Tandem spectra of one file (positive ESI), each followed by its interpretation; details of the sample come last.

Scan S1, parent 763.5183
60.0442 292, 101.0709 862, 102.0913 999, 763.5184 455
Fragments with one fitting formula: 102.0913 C5H12NO+, 101.0709 C4H9N2O+, 60.0442 C2H6NO+. Retention 512 s.

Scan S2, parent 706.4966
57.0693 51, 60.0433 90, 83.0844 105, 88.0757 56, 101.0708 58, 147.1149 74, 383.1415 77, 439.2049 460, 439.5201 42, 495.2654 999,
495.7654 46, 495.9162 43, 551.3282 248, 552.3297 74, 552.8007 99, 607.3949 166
Fragments with one fitting formula: 101.0708 C4H9N2O+, 88.0757 C4H10NO+, 83.0844 C6H11+, 57.0693 C4H9+. Retention 514 s.

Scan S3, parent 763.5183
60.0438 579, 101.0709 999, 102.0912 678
Fragments with one fitting formula: 102.0912 C5H12NO+, 101.0709 C4H9N2O+, 60.0438 C2H6NO+. Retention 515 s.

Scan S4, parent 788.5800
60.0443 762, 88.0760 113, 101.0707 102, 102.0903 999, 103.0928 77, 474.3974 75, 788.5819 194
Fragments with one fitting formula: 101.0707 C4H9N2O+, 88.0760 C4H10NO+, 60.0443 C2H6NO+. Retention 516 s.

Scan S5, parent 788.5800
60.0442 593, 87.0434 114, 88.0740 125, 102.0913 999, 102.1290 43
Fragments with one fitting formula: 102.0913 C5H12NO+, 87.0434 C4H7O2+, 60.0442 C2H6NO+. Retention 516 s.

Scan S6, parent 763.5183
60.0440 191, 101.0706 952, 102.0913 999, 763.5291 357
Fragments with one fitting formula: 102.0913 C5H12NO+, 101.0706 C4H9N2O+, 60.0440 C2H6NO+. Retention 517 s.

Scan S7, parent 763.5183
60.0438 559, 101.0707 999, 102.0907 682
Fragments with one fitting formula: 101.0707 C4H9N2O+, 60.0438 C2H6NO+. Retention 517 s.

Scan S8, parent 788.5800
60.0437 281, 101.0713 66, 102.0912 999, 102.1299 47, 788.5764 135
Fragments with one fitting formula: 102.0912 C5H12NO+, 101.0713 C4H9N2O+, 60.0437 C2H6NO+. Retention 518 s.

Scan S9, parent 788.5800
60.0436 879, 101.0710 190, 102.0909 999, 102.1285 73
Fragments with one fitting formula: 101.0710 C4H9N2O+, 60.0436 C2H6NO+. Retention 518 s.

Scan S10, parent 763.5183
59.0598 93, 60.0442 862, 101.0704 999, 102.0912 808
Fragments with one fitting formula: 102.0912 C5H12NO+, 101.0704 C4H9N2O+, 60.0442 C2H6NO+, 59.0598 C2H7N2+. Retention 520 s.

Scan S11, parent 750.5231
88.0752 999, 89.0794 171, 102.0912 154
Fragments with one fitting formula: 102.0912 C5H12NO+, 88.0752 C4H10NO+. Retention 520 s.

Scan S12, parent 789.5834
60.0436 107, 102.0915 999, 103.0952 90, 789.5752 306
Fragments with one fitting formula: 102.0915 C5H12NO+, 60.0436 C2H6NO+. Retention 522 s.

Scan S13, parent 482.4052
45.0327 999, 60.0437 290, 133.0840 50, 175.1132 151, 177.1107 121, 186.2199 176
Ion formula probably C25H56NO7+. This scan alone may not settle the call. Estimated probability 0.84. Retention 522 s.
Fragment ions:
45.0327 = C2H5O+

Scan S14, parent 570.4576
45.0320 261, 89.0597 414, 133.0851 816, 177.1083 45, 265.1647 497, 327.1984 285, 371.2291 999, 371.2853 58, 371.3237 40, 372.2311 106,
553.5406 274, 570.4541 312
Composition C29H64NO9+; not identified further. This scan alone may not settle the call. Retention 524 s.

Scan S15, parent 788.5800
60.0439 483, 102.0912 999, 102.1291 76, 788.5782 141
Fragments with one fitting formula: 102.0912 C5H12NO+, 60.0439 C2H6NO+. Retention 524 s.

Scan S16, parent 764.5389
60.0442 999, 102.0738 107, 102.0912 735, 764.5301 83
Fragments with one fitting formula: 102.0912 C5H12NO+, 60.0442 C2H6NO+. Retention 525 s.

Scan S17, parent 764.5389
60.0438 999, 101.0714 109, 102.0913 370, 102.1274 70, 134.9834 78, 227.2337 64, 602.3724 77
Fragments with one fitting formula: 102.1274 C6H16N+, 102.0913 C5H12NO+, 101.0714 C4H9N2O+, 60.0438 C2H6NO+. Retention 525 s.

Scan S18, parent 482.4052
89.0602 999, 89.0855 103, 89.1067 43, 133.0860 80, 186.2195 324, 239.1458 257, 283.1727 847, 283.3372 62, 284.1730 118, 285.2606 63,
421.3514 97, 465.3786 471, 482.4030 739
Composition C25H56NO7+; not identified further. This scan alone may not settle the call. Retention 526 s.

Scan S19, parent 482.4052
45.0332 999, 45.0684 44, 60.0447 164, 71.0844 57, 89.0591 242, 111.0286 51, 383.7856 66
Ion C25H56NO7+, likely [M+NH4]+ of C25H52O7; structure open. This scan alone may not settle the call. Estimated probability 0.80. Retention 526 s.
Candidates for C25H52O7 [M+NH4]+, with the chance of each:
0.09 CCCCCCCCCCCCCOCCOCCOCCOCCOCCOCCO
0.05 CCCCCCCCCCCC(C)OCCOCCOCCOCCOCCOCCO (in silico)
0.86 something else
Fragment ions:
45.0332 = C2H5O+
71.0844 = C5H11+
111.0286 = C2H7O5+

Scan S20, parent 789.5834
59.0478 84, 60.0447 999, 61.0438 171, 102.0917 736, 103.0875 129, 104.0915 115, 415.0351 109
Fragments with one fitting formula: 102.0917 C5H12NO+, 60.0447 C2H6NO+. Retention 527 s.

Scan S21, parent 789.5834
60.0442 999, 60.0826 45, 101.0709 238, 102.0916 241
Fragments with one fitting formula: 102.0916 C5H12NO+, 101.0709 C4H9N2O+, 60.0442 C2H6NO+. Retention 527 s.

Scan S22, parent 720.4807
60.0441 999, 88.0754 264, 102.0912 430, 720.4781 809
Ranked ion formulas (unconfirmed): C37H71NO10P+ (72% of fragment height). The first would be C37H70NO10P as [M+H]+. Under C37H71NO10P+: main product ions: 102.0912 C5H12NO+, 88.0754 C4H10NO+, 60.0441 C2H6NO+. Retention 527 s.

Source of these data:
Organism or sample type: Thapsia garganica
Preparation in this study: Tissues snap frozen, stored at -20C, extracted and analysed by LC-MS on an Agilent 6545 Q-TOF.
Dataset: Thapsia Chemical Defense
